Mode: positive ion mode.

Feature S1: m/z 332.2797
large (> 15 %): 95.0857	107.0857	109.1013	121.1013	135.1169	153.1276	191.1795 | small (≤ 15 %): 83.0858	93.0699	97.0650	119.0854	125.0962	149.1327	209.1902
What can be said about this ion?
C18H38NO4+; most likely C18H34O4 as [M+NH4]+. No structure assigned. RT 538 s.
Annotated peaks: m/z 153.1276 C10H17O+ | m/z 149.1327 C11H17+ | m/z 135.1169 C10H15+ | m/z 125.0962 C8H13O+ | m/z 121.1013 C9H13+ | m/z 119.0854 C9H11+ | m/z 109.1013 C8H13+ | m/z 107.0857 C8H11+ | m/z 97.0650 C6H9O+ | m/z 95.0857 C7H11+ | m/z 93.0699 C7H9+ | m/z 83.0858 C6H11+
Possible structures for C18H34O4 [M+NH4]+ (probability): CC(C)CC(C)(C#CC(C)(CC(C)C)OCCO)OCCO: 0.29 | none of these: 0.71

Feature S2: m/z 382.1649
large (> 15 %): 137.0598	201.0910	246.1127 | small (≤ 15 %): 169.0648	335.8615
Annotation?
Best ion formula, uncertain: C22H24NO5+. RT 392 s.
Annotated peaks: m/z 246.1127 C14H16NO3+ | m/z 201.0910 C13H13O2+ | m/z 169.0648 C12H9O+ | m/z 137.0598 C8H9O2+

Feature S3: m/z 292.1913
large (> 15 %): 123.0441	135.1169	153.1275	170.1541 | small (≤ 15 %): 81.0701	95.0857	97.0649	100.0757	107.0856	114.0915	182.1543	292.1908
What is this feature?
Tentatively N-[(3,4-dihydroxyphenyl)methyl]-8-methylnon-6-enamide, CC(C)C=CCCCCC(=O)NCc1ccc(O)c(O)c1 (C17H25NO3, [M+H]+). RT 499 s.
Annotated peaks: m/z 292.1908 precursor | m/z 182.1543 C11H20NO+ | m/z 170.1541 C10H20NO+ | m/z 153.1275 C10H17O+ | m/z 135.1169 C10H15+ | m/z 123.0441 C7H7O2+ | m/z 114.0915 C6H12NO+ | m/z 107.0856 C8H11+ | m/z 100.0757 C5H10NO+ | m/z 97.0649 C6H9O+ | m/z 95.0857 C7H11+ | m/z 81.0701 C6H9+
Possible structures for C17H25NO3 [M+H]+ (probability): N-[(3,4-dihydroxyphenyl)methyl]-8-methylnon-6-enamide, CC(C)C=CCCCCC(=O)NCc1ccc(O)c(O)c1: 0.61 | none of these: 0.39

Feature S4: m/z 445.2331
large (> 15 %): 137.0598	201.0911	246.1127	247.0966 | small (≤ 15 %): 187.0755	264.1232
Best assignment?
Best ion formula, uncertain: C24H33N2O6+. RT 392 s.
Annotated peaks: m/z 264.1232 C14H18NO4+ | m/z 247.0966 C14H15O4+ | m/z 246.1127 C14H16NO3+ | m/z 201.0911 C13H13O2+ | m/z 187.0755 C12H11O2+ | m/z 137.0598 C8H9O2+

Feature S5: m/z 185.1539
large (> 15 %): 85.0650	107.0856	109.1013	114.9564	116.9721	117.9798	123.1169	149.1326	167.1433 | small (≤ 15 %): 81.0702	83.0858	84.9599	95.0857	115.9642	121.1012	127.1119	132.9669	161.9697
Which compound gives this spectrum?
C11H21O2+; most likely C11H20O2 as [M+H]+. No structure assigned. RT 434 s.
Annotated peaks: m/z 167.1433 C11H19O+ (H2O lost) | m/z 149.1326 C11H17+ (2 H2O lost) | m/z 127.1119 C8H15O+ (C3H6O lost) | m/z 123.1169 C9H15+ (C2H6O2 lost) | m/z 121.1012 C9H13+ (C2H8O2 lost) | m/z 109.1013 C8H13+ (C3H8O2 lost) | m/z 107.0856 C8H11+ (C3H10O2 lost) | m/z 95.0857 C7H11+ (C4H10O2 lost) | m/z 85.0650 C5H9O+ | m/z 83.0858 C6H11+ | m/z 81.0702 C6H9+

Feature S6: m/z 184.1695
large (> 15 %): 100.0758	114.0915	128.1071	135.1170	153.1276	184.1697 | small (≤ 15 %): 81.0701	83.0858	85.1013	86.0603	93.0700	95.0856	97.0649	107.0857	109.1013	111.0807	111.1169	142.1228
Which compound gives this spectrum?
Probably FA 10:1 amide of methylamine, C11H21NO, as [M+H]+. RT 553 s.
Annotated peaks: m/z 184.1697 precursor | m/z 153.1276 C10H17O+ (CH5N lost) | m/z 142.1228 C8H16NO+ (C3H6 lost) | m/z 135.1170 C10H15+ (CH7NO lost) | m/z 128.1071 C7H14NO+ (C4H8 lost) | m/z 114.0915 C6H12NO+ (C5H10 lost) | m/z 111.1169 C8H15+ (C3H7NO lost) | m/z 111.0807 C7H11O+ (C4H11N lost) | m/z 109.1013 C8H13+ (C3H9NO lost) | m/z 107.0857 C8H11+ (C3H11NO lost) | m/z 100.0758 C5H10NO+ (C6H12 lost) | m/z 97.0649 C6H9O+ (C5H13N lost) | m/z 95.0856 C7H11+ (C4H11NO lost) | m/z 93.0700 C7H9+ (C4H13NO lost) | m/z 86.0603 C4H8NO+ (C7H14 lost) | m/z 85.1013 C6H13+ (C5H9NO lost) | m/z 83.0858 C6H11+ | m/z 81.0701 C6H9+

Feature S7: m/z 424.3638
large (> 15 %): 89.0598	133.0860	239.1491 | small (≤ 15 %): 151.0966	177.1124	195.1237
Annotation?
Likely Laureth-5, CCCCCCCCCCCCOCCOCCOCCOCCOCCO or a close isomer (C22H46O6, [M+NH4]+). Likely class: Organooxygen compounds. RT 627 s.
Annotated peaks: m/z 239.1491 C10H23O6+ | m/z 195.1237 C8H19O5+ | m/z 151.0966 C6H15O4+
Possible structures for C22H46O6 [M+NH4]+ (probability): Laureth-5, CCCCCCCCCCCCOCCOCCOCCOCCOCCO: 0.49 | CCCCCCCCCCC(C)OCCOCCOCCOCCOCCO: 0.17 | CCCCCCCCCC(CC)OCCOCCOCCOCCOCCO: 0.09 | CCCCCCCC(CCCC)OCCOCCOCCOCCOCCO: 0.04 | none of these: 0.21

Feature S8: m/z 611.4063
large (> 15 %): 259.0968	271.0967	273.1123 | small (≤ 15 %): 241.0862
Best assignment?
[M+H]+ of C36H54N2O6, probably 6'',7''-dihydro-5',5'''-dicapsaicin, COc1cc(CNC(=O)CCCCC=CC(C)C)cc(-c2cc(CNC(=O)CCCCCCC(C)C)cc(OC)c2O)c1O. Likely class: Benzene and substituted derivatives. RT 622 s.
Annotated peaks: m/z 273.1123 C16H17O4+ | m/z 271.0967 C16H15O4+ | m/z 259.0968 C15H15O4+ | m/z 241.0862 C15H13O3+
Possible structures for C36H54N2O6 [M+H]+ (probability): 6'',7''-dihydro-5',5'''-dicapsaicin, COc1cc(CNC(=O)CCCCC=CC(C)C)cc(-c2cc(CNC(=O)CCCCCCC(C)C)cc(OC)c2O)c1O: 0.71 | none of these: 0.29

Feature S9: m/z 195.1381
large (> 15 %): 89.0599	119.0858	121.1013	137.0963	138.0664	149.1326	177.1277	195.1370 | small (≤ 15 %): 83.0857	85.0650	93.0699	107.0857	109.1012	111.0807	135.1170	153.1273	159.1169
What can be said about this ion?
C12H19O2+; most likely C12H18O2 as [M+H]+. No structure assigned. RT 406 s.
Annotated peaks: m/z 195.1370 precursor | m/z 177.1277 C12H17O+ (H2O lost) | m/z 159.1169 C12H15+ (2 H2O lost) | m/z 153.1273 C10H17O+ (C2H2O lost) | m/z 149.1326 C11H17+ (CH2O2 lost) | m/z 137.0963 C9H13O+ (C3H6O lost) | m/z 135.1170 C10H15+ (C2H4O2 lost) | m/z 121.1013 C9H13+ (C3H6O2 lost) | m/z 119.0858 C9H11+ (C3H8O2 lost) | m/z 111.0807 C7H11O+ (C5H8O lost) | m/z 109.1012 C8H13+ (C4H6O2 lost) | m/z 107.0857 C8H11+ (C4H8O2 lost) | m/z 93.0699 C7H9+ | m/z 85.0650 C5H9O+ | m/z 83.0857 C6H11+

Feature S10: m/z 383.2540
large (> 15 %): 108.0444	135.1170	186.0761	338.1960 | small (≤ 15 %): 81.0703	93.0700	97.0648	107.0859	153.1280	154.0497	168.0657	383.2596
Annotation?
Best ion formula, uncertain: C20H35N2O5+. RT 525 s.
Annotated peaks: m/z 338.1960 C18H28NO5+ (C2H7N lost) | m/z 186.0761 C8H12NO4+ | m/z 168.0657 C8H10NO3+ | m/z 154.0497 C7H8NO3+ | m/z 153.1280 C10H17O+ | m/z 135.1170 C10H15+ | m/z 108.0444 C6H6NO+ | m/z 107.0859 C8H11+ | m/z 97.0648 C6H9O+ | m/z 93.0700 C7H9+ | m/z 81.0703 C6H9+

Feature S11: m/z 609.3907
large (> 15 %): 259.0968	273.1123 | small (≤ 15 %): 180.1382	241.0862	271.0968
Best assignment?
Tentatively COc1cc(CNC(=O)CCCCC=CC(C)C)cc(-c2cc(CNC(=O)CCCCC=CC(C)C)cc(OC)c2O)c1O (C36H52N2O6, [M+H]+). RT 610 s.
Annotated peaks: m/z 273.1123 C16H17O4+ | m/z 271.0968 C16H15O4+ | m/z 259.0968 C15H15O4+ | m/z 241.0862 C15H13O3+ | m/z 180.1382 C11H18NO+
Possible structures for C36H52N2O6 [M+H]+ (probability): COc1cc(CNC(=O)CCCCC=CC(C)C)cc(-c2cc(CNC(=O)CCCCC=CC(C)C)cc(OC)c2O)c1O: 0.54 | COc1c(O)ccc(CNC(=O)CCCCC=CC(C)C)c1-c1c(CNC(=O)CCCCC=CC(C)C)ccc(O)c1OC: 0.06 | COc1cc(CNC(=O)CCCCC=CC(C)C)cc(-c2c(CNC(=O)CCCCC=CC(C)C)ccc(O)c2OC)c1O: 0.06 | COc1cc(CNC(=O)CCCCC=CC(C)C)ccc1Oc1cc(CNC(=O)CCCCC=CC(C)C)cc(OC)c1O: 0.05 | none of these: 0.29

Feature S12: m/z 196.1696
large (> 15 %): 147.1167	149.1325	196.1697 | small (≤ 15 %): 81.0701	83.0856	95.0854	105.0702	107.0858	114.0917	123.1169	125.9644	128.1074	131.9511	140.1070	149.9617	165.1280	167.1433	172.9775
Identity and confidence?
Best ion formula, uncertain: C12H22NO+. RT 557 s.
Annotated peaks: m/z 196.1697 precursor | m/z 167.1433 C11H19O+ (CH3N lost) | m/z 165.1280 C11H17O+ (CH5N lost) | m/z 149.1325 C11H17+ (CH5NO lost) | m/z 147.1167 C11H15+ (CH7NO lost) | m/z 140.1070 C8H14NO+ (C4H8 lost) | m/z 128.1074 C7H14NO+ (C5H8 lost) | m/z 123.1169 C9H15+ (C3H7NO lost) | m/z 114.0917 C6H12NO+ (C6H10 lost) | m/z 107.0858 C8H11+ (C4H11NO lost) | m/z 105.0702 C8H9+ (C4H13NO lost) | m/z 95.0854 C7H11+ | m/z 83.0856 C6H11+ | m/z 81.0701 C6H9+

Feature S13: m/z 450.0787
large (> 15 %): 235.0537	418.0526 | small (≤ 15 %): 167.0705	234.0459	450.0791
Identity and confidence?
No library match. Ranked ion formulas (unconfirmed): C19H20N3O6S2+ 0.43. Losses from the precursor: CH4O to 418.0526. RT 366 s.

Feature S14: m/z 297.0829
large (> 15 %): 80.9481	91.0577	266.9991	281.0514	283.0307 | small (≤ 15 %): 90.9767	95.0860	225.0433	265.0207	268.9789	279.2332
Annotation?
Probably not a sample metabolite as such: iron adduct ion, FeC10H25O4S+. RT 608 s.

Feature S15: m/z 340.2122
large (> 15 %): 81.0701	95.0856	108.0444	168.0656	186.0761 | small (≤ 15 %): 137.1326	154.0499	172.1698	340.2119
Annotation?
C18H30NO5+; most likely C18H29NO5 as [M+H]+. No structure assigned. RT 548 s.
Annotated peaks: m/z 340.2119 precursor | m/z 186.0761 C8H12NO4+ | m/z 172.1698 C10H22NO+ | m/z 168.0656 C8H10NO3+ | m/z 154.0499 C7H8NO3+ | m/z 137.1326 C10H17+ | m/z 108.0444 C6H6NO+ | m/z 95.0856 C7H11+ | m/z 81.0701 C6H9+

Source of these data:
MS platform: Q Exactive
Preparation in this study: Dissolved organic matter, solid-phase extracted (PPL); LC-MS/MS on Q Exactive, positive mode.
Method: Q Exactive, positive mode, MS2
Run type: pooled QC
Study: DOM Interlab-LCMS Lab1
Keywords: DOM, Interlab compariso
MassIVE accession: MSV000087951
